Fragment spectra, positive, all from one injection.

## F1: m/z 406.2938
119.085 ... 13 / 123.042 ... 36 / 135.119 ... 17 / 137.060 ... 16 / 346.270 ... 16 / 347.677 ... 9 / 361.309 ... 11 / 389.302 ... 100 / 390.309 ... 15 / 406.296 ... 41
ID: By mass alone: 137.060 C8H9O2+. Retention time: 554 s.

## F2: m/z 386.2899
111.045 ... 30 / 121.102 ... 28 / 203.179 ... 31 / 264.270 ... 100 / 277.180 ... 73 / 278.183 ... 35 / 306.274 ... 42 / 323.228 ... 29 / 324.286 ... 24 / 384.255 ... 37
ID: Ion formula probably C21H40NO5+. Much of the strong signal is not assigned to this ion. Retention time: 554 s.

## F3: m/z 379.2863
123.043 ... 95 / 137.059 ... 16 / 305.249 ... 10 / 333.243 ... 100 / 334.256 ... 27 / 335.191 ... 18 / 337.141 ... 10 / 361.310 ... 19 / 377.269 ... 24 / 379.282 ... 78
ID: Neutral losses: C2H6O to 333.243. Retention time: 555 s.

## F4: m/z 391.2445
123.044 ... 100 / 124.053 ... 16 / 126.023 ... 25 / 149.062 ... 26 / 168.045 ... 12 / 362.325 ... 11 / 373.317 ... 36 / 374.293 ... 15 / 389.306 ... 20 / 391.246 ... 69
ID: Ion formula probably C21H36NaO5+. Another ion of the same compound would help confirm this. Retention time: 555 s.

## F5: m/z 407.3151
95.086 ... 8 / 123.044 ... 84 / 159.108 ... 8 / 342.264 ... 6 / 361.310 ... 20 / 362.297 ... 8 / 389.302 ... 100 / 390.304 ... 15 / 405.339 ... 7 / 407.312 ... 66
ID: Neutral losses: CH2O2 to 361.310. By mass alone: 123.044 C7H7O2+, 95.086 C7H11+. Retention time: 555 s.

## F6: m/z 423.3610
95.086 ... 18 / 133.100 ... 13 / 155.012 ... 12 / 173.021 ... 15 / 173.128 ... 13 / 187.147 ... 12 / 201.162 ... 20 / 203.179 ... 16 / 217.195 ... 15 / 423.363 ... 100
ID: Ion formula probably C30H47O+. This scan alone may not settle the call. Retention time: 556 s.

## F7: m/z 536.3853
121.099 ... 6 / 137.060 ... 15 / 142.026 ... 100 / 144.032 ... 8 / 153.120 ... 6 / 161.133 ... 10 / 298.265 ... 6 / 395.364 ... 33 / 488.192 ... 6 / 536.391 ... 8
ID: By mass alone: 161.133 C12H17+, 137.060 C8H9O2+. Retention time: 558 s.

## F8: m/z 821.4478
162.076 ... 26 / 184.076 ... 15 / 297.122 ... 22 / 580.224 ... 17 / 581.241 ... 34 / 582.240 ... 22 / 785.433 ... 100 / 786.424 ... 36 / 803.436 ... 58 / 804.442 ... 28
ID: Neutral losses: H2O to 803.436. By mass alone: 162.076 C6H12NO4+. Retention time: 560 s.

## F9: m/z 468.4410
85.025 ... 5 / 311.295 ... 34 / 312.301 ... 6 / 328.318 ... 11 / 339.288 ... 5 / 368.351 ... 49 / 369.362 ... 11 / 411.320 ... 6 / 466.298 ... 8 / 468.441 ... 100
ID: The ion is C29H58NO3+. Retention time: 568 s.

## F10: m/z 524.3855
135.117 ... 5 C10H15+ / 142.025 ... 100 C2H9NO4P+ / 143.030 ... 5 / 147.117 ... 6 C11H15+ / 161.133 ... 21 / 175.144 ... 5 / 247.240 ... 6 / 383.367 ... 38 C28H47+ / 384.368 ... 13 / 521.330 ... 5
ID: Ion formula probably C30H55NO4P+. This scan alone may not settle the call. Retention time: 570 s.

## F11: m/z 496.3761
75.045 ... 4 C3H7O2+ / 155.010 ... 17 C3H8O5P+ / 173.021 ... 9 C3H10O6P+ / 229.048 ... 7 / 322.344 ... 6 / 453.332 ... 25 C23H50O6P+ loss of C2H5N / 454.338 ... 8 / 478.365 ... 20 C25H53NO5P+ loss of H2O / 494.361 ... 19 / 496.376 ... 100 C25H55NO6P+ (precursor)
ID: Tentatively the lipid LPE O-20:0 (C25H54NO6P, [M+H]+). Retention time: 571 s.

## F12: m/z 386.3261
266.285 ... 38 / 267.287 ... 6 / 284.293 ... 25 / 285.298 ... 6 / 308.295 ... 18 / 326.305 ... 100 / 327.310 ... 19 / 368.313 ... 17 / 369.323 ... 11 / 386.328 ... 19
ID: Neutral losses: C2H4O2 to 326.305. Retention time: 573 s.

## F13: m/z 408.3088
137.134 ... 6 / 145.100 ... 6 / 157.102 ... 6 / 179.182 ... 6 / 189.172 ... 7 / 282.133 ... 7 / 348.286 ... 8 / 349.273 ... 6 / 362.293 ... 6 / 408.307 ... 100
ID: The ion is C22H43NNaO4+. Another ion of the same compound would help confirm this. Retention time: 574 s.

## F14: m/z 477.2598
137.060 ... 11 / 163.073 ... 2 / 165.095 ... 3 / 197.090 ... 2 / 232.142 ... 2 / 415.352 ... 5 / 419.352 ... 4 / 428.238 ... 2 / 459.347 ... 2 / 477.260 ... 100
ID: By mass alone: 137.060 C8H9O2+. Retention time: 577 s.

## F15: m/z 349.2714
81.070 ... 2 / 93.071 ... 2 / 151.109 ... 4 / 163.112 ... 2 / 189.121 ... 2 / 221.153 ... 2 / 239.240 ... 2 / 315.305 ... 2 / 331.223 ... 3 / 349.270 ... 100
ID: The ion is C20H38NaO3+. Another ion of the same compound would help confirm this. Retention time: 577 s.

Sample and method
Organism: Mus musculus
Instrument: Bruker impact HD (Q-TOF)
Preparation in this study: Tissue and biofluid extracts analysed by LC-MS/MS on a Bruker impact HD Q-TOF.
Time: embryonic day 17.5
Dataset: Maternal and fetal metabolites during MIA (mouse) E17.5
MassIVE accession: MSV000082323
